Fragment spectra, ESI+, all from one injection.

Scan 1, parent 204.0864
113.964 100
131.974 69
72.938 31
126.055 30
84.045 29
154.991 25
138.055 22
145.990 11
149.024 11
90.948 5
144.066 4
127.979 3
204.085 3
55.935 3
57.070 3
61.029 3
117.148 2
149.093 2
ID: The ion is C8H14NO5+. Some main peaks are unassigned, so the spectrum may be mixed. Elutes at 938 s.

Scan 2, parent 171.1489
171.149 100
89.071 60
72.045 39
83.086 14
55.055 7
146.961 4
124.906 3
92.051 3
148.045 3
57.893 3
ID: Ion C9H19N2O+, likely [M+H]+ of C9H18N2O; structure open. Elutes at 955 s.
Peak assignments: 171.149 C9H19N2O+ precursor; 89.071 C3H9N2O+; 83.086 C6H11+; 72.045 C3H6NO+; 55.055 C4H7+
Chance of each structure for C9H18N2O [M+H]+: 0.28 3-Cyclohexyl-1,1-dimethylurea, CN(C)C(=O)NC1CCCCC1; 0.72 something else

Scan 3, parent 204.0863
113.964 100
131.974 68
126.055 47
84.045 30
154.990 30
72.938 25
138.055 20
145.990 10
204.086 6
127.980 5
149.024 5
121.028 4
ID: The ion is C8H14NO5+. Some main peaks are unassigned, so the spectrum may be mixed. Elutes at 960 s.

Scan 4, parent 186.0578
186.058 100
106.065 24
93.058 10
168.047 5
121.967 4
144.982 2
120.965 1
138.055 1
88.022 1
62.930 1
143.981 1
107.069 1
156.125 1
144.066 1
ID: Tentative composition C8H12NO2S+. Elutes at 962 s.
Peak assignments: 186.058 C8H12NO2S+ precursor; 168.047 C8H10NOS+; 138.055 C7H8NO2+; 106.065 C7H8N+; 93.058 C6H7N+•

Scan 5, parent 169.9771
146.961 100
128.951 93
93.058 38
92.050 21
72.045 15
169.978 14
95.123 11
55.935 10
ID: Reads as inorganic or metal-containing ion. Elutes at 968 s.

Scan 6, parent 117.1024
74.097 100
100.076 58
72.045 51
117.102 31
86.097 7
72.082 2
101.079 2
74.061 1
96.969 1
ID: Likely 1,1-diethylurea, CCN(CC)C(N)=O (C5H12N2O, [M+H]+). Likely class: Organic carbonic acids and derivatives. Elutes at 994 s.
Peak assignments: 117.102 C5H13N2O+ precursor; 100.076 C5H10NO+; 74.097 C4H12N+; 72.045 C3H6NO+
Chance of each structure for C5H12N2O [M+H]+: 0.75 1,1-diethylurea, CCN(CC)C(N)=O; 0.25 something else

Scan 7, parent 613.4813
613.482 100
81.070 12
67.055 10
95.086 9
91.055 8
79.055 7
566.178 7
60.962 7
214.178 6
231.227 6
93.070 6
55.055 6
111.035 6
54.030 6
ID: Tentative composition C39H65O5+. Elutes at 1004 s.
Peak assignments: 613.482 C39H65O5+ precursor; 95.086 C7H11+; 93.070 C7H9+; 91.055 C7H7+; 81.070 C6H9+; 79.055 C6H7+; 67.055 C5H7+; 55.055 C4H7+

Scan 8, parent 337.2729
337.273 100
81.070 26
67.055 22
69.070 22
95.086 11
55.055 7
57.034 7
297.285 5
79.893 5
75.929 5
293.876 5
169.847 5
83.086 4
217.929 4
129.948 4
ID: A weak lead: MG 18:2, C21H38O4, [M+H-H2O]+. Elutes at 1015 s.
Peak assignments: 337.273 C21H37O3+ precursor; 95.086 C7H11+; 83.086 C6H11+; 81.070 C6H9+; 69.070 C5H9+; 67.055 C5H7+; 57.034 C3H5O+; 55.055 C4H7+

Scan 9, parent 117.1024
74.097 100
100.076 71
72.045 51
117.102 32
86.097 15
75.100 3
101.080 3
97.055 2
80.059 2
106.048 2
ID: Likely 1,1-diethylurea, CCN(CC)C(N)=O (C5H12N2O, [M+H]+). Likely class: Organic carbonic acids and derivatives. Elutes at 1076 s.
Peak assignments: 117.102 C5H13N2O+ precursor; 100.076 C5H10NO+; 74.097 C4H12N+; 72.045 C3H6NO+
Chance of each structure for C5H12N2O [M+H]+: 0.75 1,1-diethylurea, CCN(CC)C(N)=O; 0.25 something else

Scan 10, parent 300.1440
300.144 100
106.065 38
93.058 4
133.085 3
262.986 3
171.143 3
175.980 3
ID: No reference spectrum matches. Tentative formulas, best first: C14H22NO6+ (54% of fragment height). Small ions: 106.065 C7H8N+. Elutes at 1199 s.

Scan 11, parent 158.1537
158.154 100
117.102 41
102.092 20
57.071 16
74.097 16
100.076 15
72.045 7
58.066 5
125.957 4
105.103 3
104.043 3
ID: Ion C9H20NO+, likely [M+H]+ of C9H19NO; structure open. Elutes at 1199 s.
Peak assignments: 158.154 C9H20NO+ precursor; 102.092 C5H12NO+; 100.076 C5H10NO+; 74.097 C4H12N+; 72.045 C3H6NO+; 58.066 C3H8N+; 57.071 C4H9+
Chance of each structure for C9H19NO [M+H]+: 0.09 isovaleryl diethylamide, CCN(CC)C(=O)CC(C)C; 0.04 N,N-diethylpentanamide, CCCCC(=O)N(CC)CC; 0.03 N-(2-methylpropyl)pentanamide, CCCCC(=O)NCC(C)C; 0.84 something else

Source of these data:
Run type: pooled QC
Data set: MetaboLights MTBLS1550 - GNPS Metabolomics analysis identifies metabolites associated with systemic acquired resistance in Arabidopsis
